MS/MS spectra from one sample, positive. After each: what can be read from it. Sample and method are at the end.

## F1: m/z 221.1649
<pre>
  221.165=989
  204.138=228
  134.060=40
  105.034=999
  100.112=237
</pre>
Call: [M+H]+ of C13H20N2O; best candidate, uncertain: N-(6-aminohexyl)benzamide, NCCCCCCNC(=O)c1ccccc1. Class: Benzene and substituted derivatives. It comes off at 212 s.
Annotated peaks: 100.112 C6H14N+; 105.034 C7H5O+; 134.060 C8H8NO+ (loss of C5H13N); 204.138 C13H18NO+ (loss of NH3); 221.165 C13H21N2O+ precursor
Structure candidates for C13H20N2O [M+H]+, most likely first: N-(6-aminohexyl)benzamide, NCCCCCCNC(=O)c1ccccc1, p=0.55; none of these, p=0.45

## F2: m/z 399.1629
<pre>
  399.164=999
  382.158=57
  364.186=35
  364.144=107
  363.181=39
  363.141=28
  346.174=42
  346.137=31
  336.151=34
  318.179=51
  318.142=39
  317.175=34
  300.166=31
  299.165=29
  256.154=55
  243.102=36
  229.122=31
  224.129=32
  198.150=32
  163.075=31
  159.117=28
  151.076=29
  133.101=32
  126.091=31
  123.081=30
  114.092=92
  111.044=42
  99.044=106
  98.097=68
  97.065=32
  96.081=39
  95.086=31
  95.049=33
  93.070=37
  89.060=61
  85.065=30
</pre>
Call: Precursor loses 2 H2O to 363.141. Fragments with one fitting formula: 159.117 C12H15+, 151.076 C9H11O2+, 133.101 C10H13+, 126.091 C7H12NO+, 123.081 C8H11O+, 114.092 C6H12NO+, 111.044 C6H7O2+, 99.044 C5H7O2+, 98.097 C6H12N+, 97.065 C6H9O+, 96.081 C6H10N+, 95.086 C7H11+, 95.049 C6H7O+, 93.070 C7H9+, 89.060 C4H9O2+, 85.065 C5H9O+. It comes off at 362 s.

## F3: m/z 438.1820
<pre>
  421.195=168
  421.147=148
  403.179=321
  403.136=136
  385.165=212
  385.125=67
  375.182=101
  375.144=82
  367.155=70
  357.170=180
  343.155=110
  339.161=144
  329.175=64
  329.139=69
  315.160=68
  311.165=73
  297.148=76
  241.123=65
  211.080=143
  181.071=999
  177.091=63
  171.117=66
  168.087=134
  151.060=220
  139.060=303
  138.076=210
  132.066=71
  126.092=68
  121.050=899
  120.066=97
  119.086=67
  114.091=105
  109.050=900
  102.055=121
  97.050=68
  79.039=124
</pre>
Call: Fragments with one fitting formula: 171.117 C13H15+, 151.060 C5H11O5+, 132.066 C5H10NO3+, 126.092 C7H12NO+, 121.050 C4H9O4+, 120.066 C4H10NO3+, 119.086 C9H11+, 114.091 C6H12NO+, 109.050 C3H9O4+, 102.055 C4H8NO2+, 79.039 C2H7O3+. It comes off at 354 s.

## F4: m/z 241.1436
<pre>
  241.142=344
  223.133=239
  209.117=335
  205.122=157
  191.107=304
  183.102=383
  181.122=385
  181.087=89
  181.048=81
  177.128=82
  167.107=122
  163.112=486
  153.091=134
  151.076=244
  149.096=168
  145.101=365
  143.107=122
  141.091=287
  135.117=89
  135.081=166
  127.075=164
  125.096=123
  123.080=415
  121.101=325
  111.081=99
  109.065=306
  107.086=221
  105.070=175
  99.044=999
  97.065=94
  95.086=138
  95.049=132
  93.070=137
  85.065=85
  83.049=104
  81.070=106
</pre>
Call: C13H21O4+; most likely C13H20O4 as [M+H]+. No structure assigned. This scan alone may not settle the call. It comes off at 313 s.
Annotated peaks: 81.070 C6H9+; 83.049 C5H7O+; 85.065 C5H9O+; 93.070 C7H9+; 95.049 C6H7O+; 95.086 C7H11+; 97.065 C6H9O+; 99.044 C5H7O2+; 105.070 C8H9+; 107.086 C8H11+; 109.065 C7H9O+; 111.081 C7H11O+; 121.101 C9H13+; 123.080 C8H11O+; 125.096 C8H13O+; 127.075 C7H11O2+; 135.081 C9H11O+; 135.117 C10H15+; 141.091 C8H13O2+; 143.107 C8H15O2+ (loss of C5H6O2); 145.101 C11H13+ (loss of C2H8O4); 149.096 C10H13O+ (loss of C3H8O3); 151.076 C9H11O2+ (loss of C4H10O2); 153.091 C9H13O2+ (loss of C4H8O2); 163.112 C11H15O+ (loss of C2H6O3); 167.107 C10H15O2+ (loss of C3H6O2); 177.128 C12H17O+ (loss of CH2O2 + H2O); 181.087 C10H13O3+ (loss of C3H8O); 181.122 C11H17O2+ (loss of C2H4O2); 183.102 C10H15O3+ (loss of C3H6O); 191.107 C12H15O2+ (loss of CH6O2); 205.122 C13H17O2+ (loss of 2 H2O); 209.117 C12H17O3+ (loss of CH4O); 223.133 C13H19O3+ (loss of H2O); 241.142 C13H21O4+ precursor

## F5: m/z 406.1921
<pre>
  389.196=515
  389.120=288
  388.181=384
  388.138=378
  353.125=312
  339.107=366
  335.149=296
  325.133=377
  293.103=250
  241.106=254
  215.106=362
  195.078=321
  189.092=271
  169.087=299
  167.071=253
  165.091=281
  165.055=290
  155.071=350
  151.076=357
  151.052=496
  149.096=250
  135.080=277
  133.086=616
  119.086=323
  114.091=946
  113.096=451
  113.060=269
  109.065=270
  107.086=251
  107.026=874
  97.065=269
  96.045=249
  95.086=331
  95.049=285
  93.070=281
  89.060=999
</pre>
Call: Precursor loses H2O to 388.181. Fragments with one fitting formula: 167.071 C9H11O3+, 155.071 C8H11O3+, 151.076 C9H11O2+, 149.096 C10H13O+, 135.080 C9H11O+, 133.086 C6H13O3+, 119.086 C9H11+, 114.091 C6H12NO+, 113.096 C7H13O+, 113.060 C6H9O2+, 109.065 C7H9O+, 97.065 C6H9O+, 96.045 C5H6NO+, 95.086 C7H11+, 95.049 C6H7O+, 93.070 C7H9+, 89.060 C4H9O2+. It comes off at 307 s.

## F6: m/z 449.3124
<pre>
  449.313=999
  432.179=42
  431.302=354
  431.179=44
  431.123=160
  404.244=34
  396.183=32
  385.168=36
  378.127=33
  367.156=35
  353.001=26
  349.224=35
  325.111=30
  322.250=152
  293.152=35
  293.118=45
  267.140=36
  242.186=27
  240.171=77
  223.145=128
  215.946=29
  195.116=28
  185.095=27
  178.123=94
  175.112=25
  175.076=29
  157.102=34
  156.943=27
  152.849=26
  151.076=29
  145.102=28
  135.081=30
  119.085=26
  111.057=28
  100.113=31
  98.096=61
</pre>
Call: Ion formula probably C24H41N4O4+. This scan alone may not settle the call. It comes off at 280 s.
Annotated peaks: 98.096 C6H12N+; 100.113 C6H14N+; 119.085 C9H11+; 135.081 C9H11O+; 145.102 C11H13+; 151.076 C9H11O2+; 157.102 C12H13+; 175.076 C11H11O2+; 175.112 C12H15O+; 178.123 C11H16NO+; 223.145 C12H19N2O2+; 240.171 C12H22N3O2+; 242.186 C12H24N3O2+; 322.250 C20H34O3+•; 349.224 C18H29N4O3+; 431.302 C24H39N4O3+ (loss of H2O); 449.313 C24H41N4O4+ precursor

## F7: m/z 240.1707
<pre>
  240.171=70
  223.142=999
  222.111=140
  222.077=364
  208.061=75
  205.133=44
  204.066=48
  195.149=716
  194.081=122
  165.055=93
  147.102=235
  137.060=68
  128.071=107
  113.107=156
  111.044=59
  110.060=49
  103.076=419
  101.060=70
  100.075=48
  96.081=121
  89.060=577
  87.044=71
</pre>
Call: Ion formula C12H22N3O2+; adduct and structure open. It comes off at 197 s.
Annotated peaks: 87.044 C4H7O2+; 96.081 C6H10N+; 100.075 C5H10NO+; 101.060 C5H9O2+; 103.076 C5H11O2+; 110.060 C6H8NO+; 111.044 C6H7O2+; 113.107 C6H13N2+; 128.071 C6H10NO2+; 137.060 C8H9O2+; 195.149 C11H19N2O+ (loss of CH3NO); 205.133 C12H17N2O+ (loss of H2O + NH3); 240.171 C12H22N3O2+ precursor
Structure candidates for C12H21N3O2 [M+H]+, most likely first: N#CCCCCCNC(=O)CCCCC(N)=O (in silico), p=0.15; none of these, p=0.85

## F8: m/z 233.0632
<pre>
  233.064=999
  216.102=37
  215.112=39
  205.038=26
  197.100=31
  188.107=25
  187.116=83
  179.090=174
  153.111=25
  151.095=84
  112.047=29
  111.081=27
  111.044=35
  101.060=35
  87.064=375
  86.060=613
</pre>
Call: Fragments with one fitting formula: 101.060 C5H9O2+, 86.060 C4H8NO+. It comes off at 153 s.

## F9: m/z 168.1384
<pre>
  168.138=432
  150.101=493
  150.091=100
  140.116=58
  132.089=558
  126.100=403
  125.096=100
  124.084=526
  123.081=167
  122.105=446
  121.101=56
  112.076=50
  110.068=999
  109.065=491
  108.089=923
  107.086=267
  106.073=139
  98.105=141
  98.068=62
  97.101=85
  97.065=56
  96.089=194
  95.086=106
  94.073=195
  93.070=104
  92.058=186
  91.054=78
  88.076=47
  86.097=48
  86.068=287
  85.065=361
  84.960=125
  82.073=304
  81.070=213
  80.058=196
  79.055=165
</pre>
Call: Ion formula probably C10H18NO+. Some main peaks are unassigned, so the spectrum may be mixed. It comes off at 249 s.

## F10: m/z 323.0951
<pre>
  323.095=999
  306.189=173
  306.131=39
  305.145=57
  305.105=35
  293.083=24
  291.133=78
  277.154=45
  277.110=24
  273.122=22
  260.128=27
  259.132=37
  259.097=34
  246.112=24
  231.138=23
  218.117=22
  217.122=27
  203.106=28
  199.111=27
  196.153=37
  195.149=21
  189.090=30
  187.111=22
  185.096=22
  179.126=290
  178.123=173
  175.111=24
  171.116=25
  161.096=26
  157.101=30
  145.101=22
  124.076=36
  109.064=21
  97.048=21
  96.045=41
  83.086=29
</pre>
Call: Fragments with one fitting formula: 171.116 C13H15+, 161.096 C11H13O+, 157.101 C12H13+, 145.101 C11H13+, 109.064 C7H9O+, 96.045 C5H6NO+, 83.086 C6H11+. It comes off at 252 s.

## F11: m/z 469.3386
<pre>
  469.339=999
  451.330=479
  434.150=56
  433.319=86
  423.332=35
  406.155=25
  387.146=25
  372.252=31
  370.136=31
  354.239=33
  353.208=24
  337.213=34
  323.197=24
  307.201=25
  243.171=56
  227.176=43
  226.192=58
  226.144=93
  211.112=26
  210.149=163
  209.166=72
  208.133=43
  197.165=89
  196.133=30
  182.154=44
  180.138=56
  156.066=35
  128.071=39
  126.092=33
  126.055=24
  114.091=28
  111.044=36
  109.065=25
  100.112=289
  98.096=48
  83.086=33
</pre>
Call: C24H45N4O5+; most likely C24H44N4O5 as [M+H]+. No structure assigned. Class: Lactams. It comes off at 267 s.
Annotated peaks: 83.086 C6H11+; 98.096 C6H12N+; 100.112 C6H14N+; 109.065 C7H9O+; 111.044 C6H7O2+; 114.091 C6H12NO+; 126.055 C6H8NO2+; 126.092 C7H12NO+; 128.071 C6H10NO2+; 156.066 C7H10NO3+; 180.138 C11H18NO+; 182.154 C11H20NO+; 196.133 C11H18NO2+; 197.165 C11H21N2O+; 208.133 C12H18NO2+; 209.166 C12H21N2O+; 210.149 C12H20NO2+; 211.112 C15H15O+; 226.144 C12H20NO3+; 226.192 C12H24N3O+; 227.176 C12H23N2O2+; 243.171 C12H23N2O3+; 307.201 C17H27N2O3+; 323.197 C17H27N2O4+; 337.213 C18H29N2O4+; 353.208 C18H29N2O5+; 354.239 C18H32N3O4+; 423.332 C23H43N4O3+ (loss of CH2O2); 433.319 C24H41N4O3+ (loss of 2 H2O); 469.339 C24H45N4O5+ precursor

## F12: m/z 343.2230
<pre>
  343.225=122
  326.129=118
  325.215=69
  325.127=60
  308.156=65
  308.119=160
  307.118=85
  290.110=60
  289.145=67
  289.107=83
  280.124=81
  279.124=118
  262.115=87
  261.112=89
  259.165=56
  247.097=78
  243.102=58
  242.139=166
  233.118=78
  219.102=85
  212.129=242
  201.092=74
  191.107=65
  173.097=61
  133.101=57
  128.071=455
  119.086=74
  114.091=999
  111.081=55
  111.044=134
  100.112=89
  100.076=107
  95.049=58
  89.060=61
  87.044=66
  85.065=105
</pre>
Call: C17H31N2O5+; most likely C17H30N2O5 as [M+H]+. No structure assigned. It comes off at 271 s.
Annotated peaks: 85.065 C5H9O+; 87.044 C4H7O2+; 95.049 C6H7O+; 100.076 C5H10NO+; 100.112 C6H14N+; 111.044 C6H7O2+; 111.081 C7H11O+; 114.091 C6H12NO+; 119.086 C9H11+; 128.071 C6H10NO2+; 133.101 C10H13+; 173.097 C12H13O+; 212.129 C11H18NO3+; 233.118 C14H17O3+; 242.139 C12H20NO4+; 259.165 C12H23N2O4+ (loss of C5H8O); 343.225 C17H31N2O5+ precursor

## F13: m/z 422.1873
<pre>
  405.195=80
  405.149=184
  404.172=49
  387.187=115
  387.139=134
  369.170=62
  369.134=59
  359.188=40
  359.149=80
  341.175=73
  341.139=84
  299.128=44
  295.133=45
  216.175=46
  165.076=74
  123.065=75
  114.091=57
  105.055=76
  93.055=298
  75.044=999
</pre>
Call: Fragments with one fitting formula: 165.076 C6H13O5+, 123.065 C4H11O4+, 114.091 C6H12NO+, 105.055 C4H9O3+, 93.055 C3H9O3+, 75.044 C3H7O2+. It comes off at 341 s.

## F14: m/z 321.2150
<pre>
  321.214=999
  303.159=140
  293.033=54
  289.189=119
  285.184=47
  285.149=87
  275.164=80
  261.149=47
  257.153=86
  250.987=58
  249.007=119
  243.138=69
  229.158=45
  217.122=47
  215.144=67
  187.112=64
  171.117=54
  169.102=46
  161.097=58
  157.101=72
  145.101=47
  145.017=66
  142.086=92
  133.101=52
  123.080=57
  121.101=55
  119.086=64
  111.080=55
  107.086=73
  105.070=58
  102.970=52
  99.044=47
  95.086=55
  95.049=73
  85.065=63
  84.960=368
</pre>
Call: Precursor loses CH4O to 289.189. Fragments with one fitting formula: 142.086 C7H12NO2+, 123.080 C8H11O+, 121.101 C9H13+, 119.086 C9H11+, 111.080 C7H11O+, 107.086 C8H11+, 105.070 C8H9+, 99.044 C5H7O2+, 95.086 C7H11+, 95.049 C6H7O+, 85.065 C5H9O+. It comes off at 403 s.

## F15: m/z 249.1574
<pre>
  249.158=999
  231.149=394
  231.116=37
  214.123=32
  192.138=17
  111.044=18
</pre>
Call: Ion formula C12H22N2NaO2+; adduct and structure open. This ion alone may not settle the call. It comes off at 151 s.

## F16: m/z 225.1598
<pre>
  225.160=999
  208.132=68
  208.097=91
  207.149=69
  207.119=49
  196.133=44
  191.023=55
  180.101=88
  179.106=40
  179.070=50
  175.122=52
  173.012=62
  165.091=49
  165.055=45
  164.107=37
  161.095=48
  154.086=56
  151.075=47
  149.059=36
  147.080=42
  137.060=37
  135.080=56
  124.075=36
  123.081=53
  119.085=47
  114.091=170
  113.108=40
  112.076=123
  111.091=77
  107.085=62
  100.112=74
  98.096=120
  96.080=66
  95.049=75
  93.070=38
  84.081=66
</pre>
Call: C12H21N2O2+; most likely C12H20N2O2 as [M+H]+. No structure assigned. It comes off at 177 s.
Annotated peaks: 84.081 C5H10N+; 93.070 C7H9+; 95.049 C6H7O+; 96.080 C6H10N+; 98.096 C6H12N+; 100.112 C6H14N+; 107.085 C8H11+; 111.091 C6H11N2+; 112.076 C6H10NO+; 113.108 C6H13N2+; 114.091 C6H12NO+; 119.085 C9H11+; 123.081 C8H11O+; 124.075 C7H10NO+; 135.080 C9H11O+ (loss of C3H10N2O); 137.060 C8H9O2+ (loss of C4H12N2); 147.080 C10H11O+ (loss of C2H10N2O); 151.075 C9H11O2+ (loss of C3H10N2); 154.086 C8H12NO2+ (loss of C4H9N); 161.095 C11H13O+ (loss of CH8N2O); 164.107 C10H14NO+ (loss of C2H7NO); 165.091 C10H13O2+ (loss of C2H8N2); 175.122 C11H15N2+ (loss of CH6O2); 180.101 C10H14NO2+ (loss of C2H7N); 196.133 C11H18NO2+ (loss of CH3N); 207.149 C12H19N2O+ (loss of H2O); 225.160 C12H21N2O2+ precursor

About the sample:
Source given for the study: environmental samples
Acquired on: Q Exactive
Setting: coral reef
Material: reef water dissolved organic matter
Title: Moorea2021 Diel PearlJam Recharge
Repository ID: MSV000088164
